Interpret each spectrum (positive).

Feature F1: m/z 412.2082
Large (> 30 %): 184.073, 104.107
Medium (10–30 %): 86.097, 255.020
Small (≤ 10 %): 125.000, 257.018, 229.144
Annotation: Tentatively the lipid LPC 9:1;O (C17H34NO8P, [M+H]+). RT = 162 s.
Peaks: 229.144 C12H21O4+ | 184.073 C5H15NO4P+ | 125.000 C2H6O4P+ | 104.107 C5H14NO+ | 86.097 C5H12N+

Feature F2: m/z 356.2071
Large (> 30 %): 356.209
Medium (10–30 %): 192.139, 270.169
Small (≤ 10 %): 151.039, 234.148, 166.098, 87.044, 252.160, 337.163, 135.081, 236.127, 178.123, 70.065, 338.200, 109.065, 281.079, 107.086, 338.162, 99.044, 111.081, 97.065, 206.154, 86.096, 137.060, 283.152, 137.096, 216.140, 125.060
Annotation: Candidate ion formulas, none certain: C18H30NO6+ (score 0.81, explains 73%). Assuming C18H30NO6+: peaks explained: 270.169 C14H24NO4+, 252.160 C14H22NO3+, 234.148 C14H20NO2+, 206.154 C13H20NO+, 192.139 C12H18NO+, 178.123 C11H16NO+, 151.039 C8H7O3+, 137.096 C9H13O+, 137.060 C8H9O2+, 135.081 C9H11O+, 125.060 C7H9O2+, 111.081 C7H11O+, 109.065 C7H9O+, 107.086 C8H11+, 99.044 C5H7O2+, 97.065 C6H9O+, 87.044 C4H7O2+, 86.096 C5H12N+, 70.065 C4H8N+. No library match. RT = 161 s

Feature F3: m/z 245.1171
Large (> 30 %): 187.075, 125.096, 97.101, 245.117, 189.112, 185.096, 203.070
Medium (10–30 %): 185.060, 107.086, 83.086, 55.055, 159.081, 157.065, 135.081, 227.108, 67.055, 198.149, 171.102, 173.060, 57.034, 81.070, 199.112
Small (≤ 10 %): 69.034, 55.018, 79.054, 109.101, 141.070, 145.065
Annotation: The ion is C15H17O3+. A better scan would help confirm this. RT = 159 s.
Peaks: 245.117 C15H17O3+ (precursor) | 227.108 C15H15O2+ (loss of H2O) | 203.070 C12H11O3+ (loss of C3H6) | 199.112 C14H15O+ (loss of CH2O2) | 187.075 C12H11O2+ (loss of C3H6O) | 185.096 C13H13O+ (loss of C2H4O2) | 185.060 C12H9O2+ (loss of C3H8O) | 173.060 C11H9O2+ (loss of C4H8O) | 159.081 C11H11O+ (loss of C4H6O2) | 157.065 C11H9O+ (loss of C4H8O2) | 145.065 C10H9O+ | 141.070 C11H9+ | 135.081 C9H11O+ | 125.096 C8H13O+ | 109.101 C8H13+ | 107.086 C8H11+ | 97.101 C7H13+ | 83.086 C6H11+ | 81.070 C6H9+ | 79.054 C6H7+ | 69.034 C4H5O+ | 67.055 C5H7+ | 57.034 C3H5O+ | 55.055 C4H7+ | 55.018 C3H3O+

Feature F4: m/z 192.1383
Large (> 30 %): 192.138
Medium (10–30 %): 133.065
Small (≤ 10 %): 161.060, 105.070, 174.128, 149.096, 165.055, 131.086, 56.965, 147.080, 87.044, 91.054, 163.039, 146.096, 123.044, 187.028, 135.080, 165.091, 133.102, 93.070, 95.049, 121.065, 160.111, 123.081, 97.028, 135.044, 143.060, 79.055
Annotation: Ion C12H18NO+, likely [M+H]+ of C12H17NO; structure open. RT = 39 s.
Peaks: 192.138 C12H18NO+ (precursor) | 174.128 C12H16N+ (loss of H2O) | 149.096 C10H13O+ (loss of C2H5N) | 147.080 C10H11O+ (loss of C2H7N) | 146.096 C10H12N+ (loss of C2H6O) | 135.080 C9H11O+ (loss of C3H7N) | 133.102 C10H13+ (loss of C2H5NO) | 133.065 C9H9O+ (loss of C3H9N) | 131.086 C10H11+ (loss of C2H7NO) | 123.081 C8H11O+ (loss of C4H7N) | 121.065 C8H9O+ (loss of C4H9N) | 105.070 C8H9+ (loss of C4H9NO) | 95.049 C6H7O+ (loss of C6H11N) | 93.070 C7H9+ (loss of C5H9NO) | 91.054 C7H7+ | 79.055 C6H7+

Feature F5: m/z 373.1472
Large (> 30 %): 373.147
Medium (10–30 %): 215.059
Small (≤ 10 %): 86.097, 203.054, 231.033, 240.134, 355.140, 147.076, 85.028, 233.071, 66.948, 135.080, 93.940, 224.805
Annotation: Low-mass fragments fit 86.097 C5H12N+, 85.028 C4H5O2+. Commonly read as 86.097 (leucine or isoleucine immonium), though other structures fit. Formula: undetermined. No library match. RT = 40 s

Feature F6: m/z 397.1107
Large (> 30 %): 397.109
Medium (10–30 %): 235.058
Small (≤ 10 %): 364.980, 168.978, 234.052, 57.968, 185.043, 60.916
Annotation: Ion formula probably C16H22NaO10+. RT = 87 s

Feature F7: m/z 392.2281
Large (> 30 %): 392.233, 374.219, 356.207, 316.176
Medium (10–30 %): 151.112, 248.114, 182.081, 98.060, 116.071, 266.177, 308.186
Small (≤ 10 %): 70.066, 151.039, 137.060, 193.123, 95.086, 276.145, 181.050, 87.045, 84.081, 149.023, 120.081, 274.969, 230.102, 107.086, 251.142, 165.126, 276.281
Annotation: Losses from the precursor: H2O to 374.219, 2 H2O to 356.207. Low-mass fragments fit 151.112 C10H15O+, 137.060 C8H9O2+, 120.081 C8H10N+, 116.071 C5H10NO2+, 107.086 C8H11+, 98.060 C5H8NO+, 95.086 C7H11+, 87.045 C4H7O2+, 84.081 C5H10N+, 70.066 C4H8N+. Commonly read as 70.066 (proline immonium), though other structures fit. Candidate ion formulas, none certain: C19H38NO3S2+ (score 0.09, explains 88%). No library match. RT = 142 s

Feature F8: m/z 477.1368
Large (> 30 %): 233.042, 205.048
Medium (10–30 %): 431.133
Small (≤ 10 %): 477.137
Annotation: Losses from the precursor: CH2O2 to 431.133. Candidate ion formulas, none certain: C21H26NaO11+ (score 0.78, explains 77%). If right, neutral C21H26O11, [M+Na]+. Assuming C21H26NaO11+: main product ions: 431.133 C20H24NaO9+, 233.042 C10H10NaO5+, 205.048 C9H10NaO4+. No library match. RT = 142 s

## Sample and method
MS platform: Q Exactive
Method: C18 RP-UHPLC Q Exactive positive
Run type: blank
Data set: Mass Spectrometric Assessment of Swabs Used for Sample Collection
Tags: Swab, metabolomics, GNPS, feces
